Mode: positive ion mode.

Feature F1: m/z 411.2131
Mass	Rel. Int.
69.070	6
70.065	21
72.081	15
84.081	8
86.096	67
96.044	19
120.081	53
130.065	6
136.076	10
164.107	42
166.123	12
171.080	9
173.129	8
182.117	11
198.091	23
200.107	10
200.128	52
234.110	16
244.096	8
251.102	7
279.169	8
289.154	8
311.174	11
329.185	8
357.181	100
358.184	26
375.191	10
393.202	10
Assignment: C20H31N2O7+; most likely C20H30N2O7 as [M+H]+. No structure assigned. A better scan would help confirm this. Observed at 2.1 min.
Annotated peaks: 69.070 = C5H9+ | 70.065 = C4H8N+ | 72.081 = C4H10N+ | 84.081 = C5H10N+ | 86.096 = C5H12N+ | 96.044 = C5H6NO+ | 130.065 = C9H8N+ | 136.076 = C8H10NO+ | 164.107 = C10H14NO+ | 166.123 = C10H16NO+ | 171.080 = C12H11O+ | 173.129 = C8H17N2O2+ | 182.117 = C10H16NO2+ | 198.091 = C13H12NO+ | 200.107 = C13H14NO+ | 200.128 = C10H18NO3+ | 251.102 = C12H15N2O4+ | 279.169 = C15H23N2O3+ | 289.154 = C16H21N2O3+ | 311.174 = C19H23N2O2+ | 329.185 = C19H25N2O3+ (loss of CH6O4) | 357.181 = C20H25N2O4+ (loss of 3 H2O) | 375.191 = C20H27N2O5+ (loss of 2 H2O) | 393.202 = C20H29N2O6+ (loss of H2O)

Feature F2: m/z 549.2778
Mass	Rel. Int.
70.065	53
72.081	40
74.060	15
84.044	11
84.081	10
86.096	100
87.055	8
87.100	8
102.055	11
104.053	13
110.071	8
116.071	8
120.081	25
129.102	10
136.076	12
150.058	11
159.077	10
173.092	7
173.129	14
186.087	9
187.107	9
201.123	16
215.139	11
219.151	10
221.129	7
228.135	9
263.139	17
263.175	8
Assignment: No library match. No formula scored well. By mass alone: 116.071 C5H10NO2+, 102.055 C4H8NO2+, 87.055 C3H7N2O+, 86.096 C5H12N+, 84.081 C5H10N+, 84.044 C4H6NO+, 74.060 C3H8NO+, 72.081 C4H10N+, 70.065 C4H8N+. Often a marker: 86.096 (leucine or isoleucine immonium), 70.065 (proline immonium); isomers are possible. Observed at 2.1 min.

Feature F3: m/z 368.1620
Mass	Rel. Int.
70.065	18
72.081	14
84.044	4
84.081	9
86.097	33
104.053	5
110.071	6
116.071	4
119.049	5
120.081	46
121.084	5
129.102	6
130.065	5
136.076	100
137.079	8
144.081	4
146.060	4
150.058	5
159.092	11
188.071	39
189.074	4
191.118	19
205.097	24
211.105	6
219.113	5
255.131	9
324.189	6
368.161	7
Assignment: Tentatively YW dipeptide, NC(Cc1ccc(O)cc1)C(=O)NC(Cc1c[nH]c2ccccc12)C(=O)O or a related isomer (C20H21N3O4, [M+H]+). Class: Carboxylic acids and derivatives. Observed at 2.1 min.
Possible structures for C20H21N3O4 [M+H]+ (probability): YW dipeptide, NC(Cc1ccc(O)cc1)C(=O)NC(Cc1c[nH]c2ccccc12)C(=O)O (64%) | not listed (36%)
Annotated peaks: 70.065 = C4H8N+ | 72.081 = C4H10N+ | 84.044 = C4H6NO+ | 84.081 = C5H10N+ | 86.097 = C5H12N+ | 110.071 = C5H8N3+ | 119.049 = C8H7O+ | 130.065 = C9H8N+ | 136.076 = C8H10NO+ | 159.092 = C10H11N2+ | 188.071 = C11H10NO2+ | 191.118 = C11H15N2O+ | 205.097 = C11H13N2O2+ | 219.113 = C12H15N2O2+ | 368.161 = C20H22N3O4+ (precursor)

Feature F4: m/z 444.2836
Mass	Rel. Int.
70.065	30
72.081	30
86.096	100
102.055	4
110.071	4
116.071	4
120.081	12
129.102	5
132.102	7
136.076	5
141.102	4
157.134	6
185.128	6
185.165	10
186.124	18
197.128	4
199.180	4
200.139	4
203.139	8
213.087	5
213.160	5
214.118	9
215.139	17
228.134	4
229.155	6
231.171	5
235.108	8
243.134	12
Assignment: Ion formula probably C20H38N5O6+. Observed at 2.1 min.
Annotated peaks: 70.065 = C4H8N+ | 72.081 = C4H10N+ | 86.096 = C5H12N+ | 102.055 = C4H8NO2+ | 132.102 = C6H14NO2+ | 136.076 = C8H10NO+ | 141.102 = C7H13N2O+ | 157.134 = C8H17N2O+ | 185.128 = C9H17N2O2+ | 185.165 = C10H21N2O+ | 186.124 = C8H16N3O2+ | 197.128 = C10H17N2O2+ | 199.180 = C11H23N2O+ | 203.139 = C9H19N2O3+ | 213.087 = C9H13N2O4+ | 213.160 = C11H21N2O2+ | 214.118 = C9H16N3O3+ | 215.139 = C10H19N2O3+ | 229.155 = C11H21N2O3+ | 231.171 = C11H23N2O3+ | 235.108 = C12H15N2O3+ | 243.134 = C11H19N2O4+

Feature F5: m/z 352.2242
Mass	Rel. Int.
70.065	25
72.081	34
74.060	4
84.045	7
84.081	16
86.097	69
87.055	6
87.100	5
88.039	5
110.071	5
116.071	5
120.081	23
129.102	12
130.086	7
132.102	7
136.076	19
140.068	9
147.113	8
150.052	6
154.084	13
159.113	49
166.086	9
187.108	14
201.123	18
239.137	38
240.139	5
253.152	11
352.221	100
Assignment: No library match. No formula scored well. By mass alone: 116.071 C5H10NO2+, 88.039 C3H6NO2+, 87.055 C3H7N2O+, 86.097 C5H12N+, 84.081 C5H10N+, 84.045 C4H6NO+, 74.060 C3H8NO+, 72.081 C4H10N+, 70.065 C4H8N+. Often a marker: 86.097 (leucine or isoleucine immonium), 84.081 (lysine or pipecolate immonium), 70.065 (proline immonium); isomers are possible. Observed at 2.1 min.

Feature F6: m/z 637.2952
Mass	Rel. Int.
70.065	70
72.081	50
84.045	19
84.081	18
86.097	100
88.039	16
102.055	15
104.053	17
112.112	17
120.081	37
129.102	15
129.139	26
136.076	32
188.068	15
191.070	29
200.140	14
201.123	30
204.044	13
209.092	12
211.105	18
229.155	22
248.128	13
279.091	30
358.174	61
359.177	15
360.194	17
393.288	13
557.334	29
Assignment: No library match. No formula scored well. By mass alone: 129.139 C7H17N2+, 112.112 C7H14N+, 102.055 C4H8NO2+, 88.039 C3H6NO2+, 86.097 C5H12N+, 84.081 C5H10N+, 84.045 C4H6NO+, 72.081 C4H10N+, 70.065 C4H8N+. Often a marker: 86.097 (leucine or isoleucine immonium), 84.081 (lysine or pipecolate immonium), 84.045 (glutamate or glutamine fragment); isomers are possible. Observed at 2.1 min.

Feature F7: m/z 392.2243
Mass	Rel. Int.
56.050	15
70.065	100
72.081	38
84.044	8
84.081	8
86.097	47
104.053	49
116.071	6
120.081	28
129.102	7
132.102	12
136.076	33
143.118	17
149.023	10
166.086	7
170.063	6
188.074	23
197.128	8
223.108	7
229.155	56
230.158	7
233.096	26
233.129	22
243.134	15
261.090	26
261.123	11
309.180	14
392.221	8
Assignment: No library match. No formula scored well. By mass alone: 116.071 C5H10NO2+, 86.097 C5H12N+, 84.081 C5H10N+, 84.044 C4H6NO+, 72.081 C4H10N+, 70.065 C4H8N+, 56.050 C3H6N+. Often a marker: 86.097 (leucine or isoleucine immonium), 70.065 (proline immonium); isomers are possible. Observed at 2.1 min.

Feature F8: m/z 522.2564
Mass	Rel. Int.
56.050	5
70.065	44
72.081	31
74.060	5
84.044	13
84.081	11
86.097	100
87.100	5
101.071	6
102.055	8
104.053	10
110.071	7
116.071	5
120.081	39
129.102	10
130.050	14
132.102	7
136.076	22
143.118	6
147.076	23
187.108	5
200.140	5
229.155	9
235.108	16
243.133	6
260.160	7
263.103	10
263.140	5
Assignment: C24H36N5O8+; most likely C24H35N5O8 as [M+H]+. No structure assigned. A better scan would help confirm this. Observed at 2.0 min.
Annotated peaks: 56.050 = C3H6N+ | 70.065 = C4H8N+ | 72.081 = C4H10N+ | 74.060 = C3H8NO+ | 84.044 = C4H6NO+ | 84.081 = C5H10N+ | 86.097 = C5H12N+ | 101.071 = C4H9N2O+ | 102.055 = C4H8NO2+ | 110.071 = C5H8N3+ | 116.071 = C5H10NO2+ | 130.050 = C5H8NO3+ | 132.102 = C6H14NO2+ | 136.076 = C8H10NO+ | 143.118 = C7H15N2O+ | 147.076 = C5H11N2O3+ | 187.108 = C8H15N2O3+ | 200.140 = C9H18N3O2+ | 229.155 = C11H21N2O3+ | 235.108 = C12H15N2O3+ | 243.133 = C11H19N2O4+ | 260.160 = C11H22N3O4+ | 263.103 = C13H15N2O4+ | 263.140 = C14H19N2O3+

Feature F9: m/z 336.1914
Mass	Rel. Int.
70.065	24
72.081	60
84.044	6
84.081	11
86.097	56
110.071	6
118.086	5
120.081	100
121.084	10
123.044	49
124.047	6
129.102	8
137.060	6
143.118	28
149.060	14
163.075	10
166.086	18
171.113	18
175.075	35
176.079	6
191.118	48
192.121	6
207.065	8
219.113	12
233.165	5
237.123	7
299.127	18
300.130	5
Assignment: Tentatively Ala-Val-Phe, CC(N)C(=O)NC(C(=O)NC(Cc1ccccc1)C(=O)O)C(C)C or a related isomer (C17H25N3O4, [M+H]+). Observed at 2.0 min.
Annotated peaks: 70.065 = C4H8N+ | 72.081 = C4H10N+ | 84.044 = C4H6NO+ | 84.081 = C5H10N+ | 86.097 = C5H12N+ | 110.071 = C5H8N3+ | 118.086 = C5H12NO2+ | 123.044 = C7H7O2+ | 137.060 = C8H9O2+ | 143.118 = C7H15N2O+ | 149.060 = C9H9O2+ | 163.075 = C10H11O2+ | 166.086 = C9H12NO2+ | 171.113 = C8H15N2O2+ | 175.075 = C11H11O2+ | 191.118 = C11H15N2O+ | 207.065 = C11H11O4+ | 219.113 = C12H15N2O2+ | 233.165 = C14H21N2O+ | 237.123 = C12H17N2O3+ (loss of C5H9NO)

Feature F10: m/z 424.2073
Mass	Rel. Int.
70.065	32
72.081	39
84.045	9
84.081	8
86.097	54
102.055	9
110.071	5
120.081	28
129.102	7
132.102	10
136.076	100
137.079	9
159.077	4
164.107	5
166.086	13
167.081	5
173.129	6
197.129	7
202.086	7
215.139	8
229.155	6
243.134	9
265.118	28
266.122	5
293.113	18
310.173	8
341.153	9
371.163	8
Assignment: Tentatively Tyr-Ile-Glu, CCC(C)C(NC(=O)C(N)Cc1ccc(O)cc1)C(=O)NC(CCC(=O)O)C(=O)O or a related isomer (C20H29N3O7, [M+H]+). Observed at 2.1 min.
Annotated peaks: 70.065 = C4H8N+ | 72.081 = C4H10N+ | 84.045 = C4H6NO+ | 84.081 = C5H10N+ | 86.097 = C5H12N+ | 102.055 = C4H8NO2+ | 110.071 = C5H8N3+ | 132.102 = C6H14NO2+ | 136.076 = C8H10NO+ | 159.077 = C6H11N2O3+ | 164.107 = C10H14NO+ | 166.086 = C9H12NO2+ | 167.081 = C8H11N2O2+ | 173.129 = C8H17N2O2+ | 197.129 = C10H17N2O2+ | 202.086 = C12H12NO2+ | 215.139 = C10H19N2O3+ | 229.155 = C11H21N2O3+ | 243.134 = C11H19N2O4+ | 265.118 = C13H17N2O4+ | 293.113 = C14H17N2O5+

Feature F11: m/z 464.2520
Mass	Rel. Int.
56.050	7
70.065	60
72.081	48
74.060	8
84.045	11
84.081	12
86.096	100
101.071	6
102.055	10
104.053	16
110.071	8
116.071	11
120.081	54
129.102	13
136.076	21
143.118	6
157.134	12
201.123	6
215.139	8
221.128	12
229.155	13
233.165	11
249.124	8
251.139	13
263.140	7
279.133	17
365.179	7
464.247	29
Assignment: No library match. No formula scored well. By mass alone: 116.071 C5H10NO2+, 102.055 C4H8NO2+, 101.071 C4H9N2O+, 86.096 C5H12N+, 84.081 C5H10N+, 84.045 C4H6NO+, 74.060 C3H8NO+, 72.081 C4H10N+, 70.065 C4H8N+, 56.050 C3H6N+. Often a marker: 86.096 (leucine or isoleucine immonium), 70.065 (proline immonium); isomers are possible. Observed at 2.1 min.

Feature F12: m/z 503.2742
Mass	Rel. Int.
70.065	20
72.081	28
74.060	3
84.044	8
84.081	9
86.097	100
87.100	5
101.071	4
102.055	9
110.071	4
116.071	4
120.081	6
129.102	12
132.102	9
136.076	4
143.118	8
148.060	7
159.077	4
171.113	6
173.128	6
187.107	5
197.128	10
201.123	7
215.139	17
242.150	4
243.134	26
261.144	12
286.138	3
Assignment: Ion formula probably C22H39N4O9+. Observed at 2.0 min.
Possible structures for C22H38N4O9 [M+H]+ (probability): CC(C)CC(N)C(=O)NC(CCC(=O)O)C(=O)NC(CCC(=O)O)C(=O)NC(CC(C)C)C(=O)O (7%) | CCC(C)C(NC(=O)C(CCC(=O)O)NC(=O)C(CCC(=O)O)NC(=O)C(N)CC(C)C)C(=O)O (in silico) (3%) | not listed (90%)
Annotated peaks: 70.065 = C4H8N+ | 72.081 = C4H10N+ | 84.044 = C4H6NO+ | 84.081 = C5H10N+ | 86.097 = C5H12N+ | 102.055 = C4H8NO2+ | 132.102 = C6H14NO2+ | 143.118 = C7H15N2O+ | 148.060 = C5H10NO4+ | 159.077 = C6H11N2O3+ | 171.113 = C8H15N2O2+ | 173.128 = C8H17N2O2+ | 187.107 = C8H15N2O3+ | 197.128 = C10H17N2O2+ | 201.123 = C9H17N2O3+ | 215.139 = C10H19N2O3+ | 242.150 = C11H20N3O3+ | 243.134 = C11H19N2O4+ | 261.144 = C11H21N2O5+

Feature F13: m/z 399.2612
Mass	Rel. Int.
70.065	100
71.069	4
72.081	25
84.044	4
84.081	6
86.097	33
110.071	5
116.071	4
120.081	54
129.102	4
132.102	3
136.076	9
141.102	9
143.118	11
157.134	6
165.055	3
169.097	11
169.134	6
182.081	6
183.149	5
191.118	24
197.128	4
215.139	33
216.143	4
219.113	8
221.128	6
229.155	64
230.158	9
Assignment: Tentatively CCC(C)C(NC(=O)C1CCCN1C(=O)C(NC(=O)C(C)N)C(C)C)C(=O)O or a related isomer (C19H34N4O5, [M+H]+). Class: Polypeptides. Observed at 2.1 min.
Possible structures for C19H34N4O5 [M+H]+ (probability): CCC(C)C(NC(=O)C1CCCN1C(=O)C(NC(=O)C(C)N)C(C)C)C(=O)O (12%) | CCC(C)C(NC(=O)C1CCCN1C(=O)C(C)NC(=O)C(N)C(C)C)C(=O)O (in silico) (4%) | not listed (84%)
Annotated peaks: 70.065 = C4H8N+ | 72.081 = C4H10N+ | 84.081 = C5H10N+ | 86.097 = C5H12N+ | 110.071 = C5H8N3+ | 116.071 = C5H10NO2+ | 136.076 = C8H10NO+ | 141.102 = C7H13N2O+ | 143.118 = C7H15N2O+ | 157.134 = C8H17N2O+ | 169.097 = C8H13N2O2+ | 169.134 = C9H17N2O+ | 182.081 = C9H12NO3+ | 183.149 = C10H19N2O+ | 191.118 = C11H15N2O+ | 215.139 = C10H19N2O3+ | 219.113 = C12H15N2O2+ | 221.128 = C12H17N2O2+ | 229.155 = C11H21N2O3+

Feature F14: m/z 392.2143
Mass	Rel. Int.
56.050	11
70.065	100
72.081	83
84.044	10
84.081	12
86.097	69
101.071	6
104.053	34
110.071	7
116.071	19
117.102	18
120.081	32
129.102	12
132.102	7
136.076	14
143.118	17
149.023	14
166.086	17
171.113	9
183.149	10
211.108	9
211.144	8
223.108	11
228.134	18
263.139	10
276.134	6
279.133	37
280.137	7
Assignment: C20H30N3O5+; most likely C20H29N3O5 as [M+H]+. No structure assigned. Observed at 2.0 min.
Annotated peaks: 56.050 = C3H6N+ | 70.065 = C4H8N+ | 72.081 = C4H10N+ | 84.044 = C4H6NO+ | 84.081 = C5H10N+ | 86.097 = C5H12N+ | 101.071 = C4H9N2O+ | 110.071 = C5H8N3+ | 116.071 = C5H10NO2+ | 117.102 = C5H13N2O+ | 132.102 = C6H14NO2+ | 136.076 = C8H10NO+ | 143.118 = C7H15N2O+ | 149.023 = C8H5O3+ | 166.086 = C9H12NO2+ | 171.113 = C8H15N2O2+ | 183.149 = C10H19N2O+ | 211.108 = C10H15N2O3+ | 211.144 = C11H19N2O2+ | 223.108 = C11H15N2O3+ | 228.134 = C10H18N3O3+ | 263.139 = C14H19N2O3+ | 276.134 = C14H18N3O3+ | 279.133 = C14H19N2O4+

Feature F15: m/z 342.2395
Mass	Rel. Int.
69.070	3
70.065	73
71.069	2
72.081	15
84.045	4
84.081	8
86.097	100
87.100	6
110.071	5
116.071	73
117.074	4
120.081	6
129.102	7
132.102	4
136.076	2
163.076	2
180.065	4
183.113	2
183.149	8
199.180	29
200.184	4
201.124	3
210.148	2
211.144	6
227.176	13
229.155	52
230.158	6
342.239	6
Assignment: C17H32N3O4+; most likely C17H31N3O4 as [M+H]+. No structure assigned. Observed at 2.2 min.
Possible structures for C17H31N3O4 [M+H]+ (probability): diprotin A, CCC(C)C(N)C(=O)N1CCCC1C(=O)NC(C(=O)O)C(C)CC (13%) | Ile-Leu-Pro, CCC(C)C(N)C(=O)NC(CC(C)C)C(=O)N1CCCC1C(=O)O (5%) | Ile-Ile-Pro, CCC(C)C(N)C(=O)NC(C(=O)N1CCCC1C(=O)O)C(C)CC (4%) | not listed (78%)
Annotated peaks: 70.065 = C4H8N+ | 72.081 = C4H10N+ | 84.081 = C5H10N+ | 86.097 = C5H12N+ | 110.071 = C5H8N3+ | 116.071 = C5H10NO2+ | 132.102 = C6H14NO2+ | 183.149 = C10H19N2O+ | 199.180 = C11H23N2O+ | 211.144 = C11H19N2O2+ | 227.176 = C12H23N2O2+ | 229.155 = C11H21N2O3+ | 342.239 = C17H32N3O4+ (precursor)

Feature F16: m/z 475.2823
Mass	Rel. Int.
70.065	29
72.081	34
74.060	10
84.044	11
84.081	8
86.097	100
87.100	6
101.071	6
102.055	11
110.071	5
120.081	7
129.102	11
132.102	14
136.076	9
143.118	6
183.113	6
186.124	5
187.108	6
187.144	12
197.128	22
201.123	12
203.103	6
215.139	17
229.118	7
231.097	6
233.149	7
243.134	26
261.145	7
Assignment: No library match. Formula candidates: C23H43N2O6S+ 0.10. By mass alone: 102.055 C4H8NO2+, 101.071 C4H9N2O+, 86.097 C5H12N+, 84.081 C5H10N+, 84.044 C4H6NO+, 74.060 C3H8NO+, 72.081 C4H10N+, 70.065 C4H8N+. Often a marker: 86.097 (leucine or isoleucine immonium), 70.065 (proline immonium); isomers are possible. Observed at 2.0 min.

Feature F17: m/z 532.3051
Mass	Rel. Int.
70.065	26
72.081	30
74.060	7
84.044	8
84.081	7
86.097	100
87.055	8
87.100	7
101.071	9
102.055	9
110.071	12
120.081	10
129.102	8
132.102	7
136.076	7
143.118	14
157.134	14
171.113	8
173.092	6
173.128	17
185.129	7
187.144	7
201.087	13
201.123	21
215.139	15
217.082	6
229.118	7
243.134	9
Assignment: C25H43N5NaO6+; most likely C25H43N5O6 as [M+Na]+. No structure assigned. Observed at 2.1 min.
Annotated peaks: 70.065 = C4H8N+ | 72.081 = C4H10N+ | 74.060 = C3H8NO+ | 84.044 = C4H6NO+ | 84.081 = C5H10N+ | 86.097 = C5H12N+ | 87.055 = C3H7N2O+ | 101.071 = C4H9N2O+ | 102.055 = C4H8NO2+ | 110.071 = C5H8N3+ | 132.102 = C6H14NO2+ | 136.076 = C8H10NO+ | 143.118 = C7H15N2O+ | 157.134 = C8H17N2O+ | 171.113 = C8H15N2O2+ | 173.092 = C7H13N2O3+ | 173.128 = C8H17N2O2+

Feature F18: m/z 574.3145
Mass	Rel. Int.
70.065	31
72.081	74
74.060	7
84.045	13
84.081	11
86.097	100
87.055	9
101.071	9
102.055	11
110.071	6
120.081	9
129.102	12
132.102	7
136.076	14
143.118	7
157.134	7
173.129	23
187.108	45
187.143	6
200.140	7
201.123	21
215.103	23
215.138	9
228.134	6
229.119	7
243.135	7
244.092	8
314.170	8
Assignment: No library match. No formula scored well. By mass alone: 102.055 C4H8NO2+, 101.071 C4H9N2O+, 87.055 C3H7N2O+, 86.097 C5H12N+, 84.081 C5H10N+, 84.045 C4H6NO+, 74.060 C3H8NO+, 72.081 C4H10N+, 70.065 C4H8N+. Often a marker: 86.097 (leucine or isoleucine immonium), 70.065 (proline immonium); isomers are possible. Observed at 2.1 min.

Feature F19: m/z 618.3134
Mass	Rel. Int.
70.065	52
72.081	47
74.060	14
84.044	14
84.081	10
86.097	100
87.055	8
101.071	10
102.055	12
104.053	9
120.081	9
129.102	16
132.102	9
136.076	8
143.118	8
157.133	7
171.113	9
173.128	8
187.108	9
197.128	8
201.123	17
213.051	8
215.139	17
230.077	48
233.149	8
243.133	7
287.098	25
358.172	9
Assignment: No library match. No formula scored well. By mass alone: 102.055 C4H8NO2+, 101.071 C4H9N2O+, 87.055 C3H7N2O+, 86.097 C5H12N+, 84.081 C5H10N+, 84.044 C4H6NO+, 74.060 C3H8NO+, 72.081 C4H10N+, 70.065 C4H8N+. Often a marker: 86.097 (leucine or isoleucine immonium), 70.065 (proline immonium); isomers are possible. Observed at 2.1 min.

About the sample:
Organism or sample type: Mus musculus
Acquired on: Q Exactive
Strain: C57BL/6N
Method: C18 UHPLC, Q Exactive, positive mode
Material: feces
Data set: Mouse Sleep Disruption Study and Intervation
Keywords: Sleep Disruption
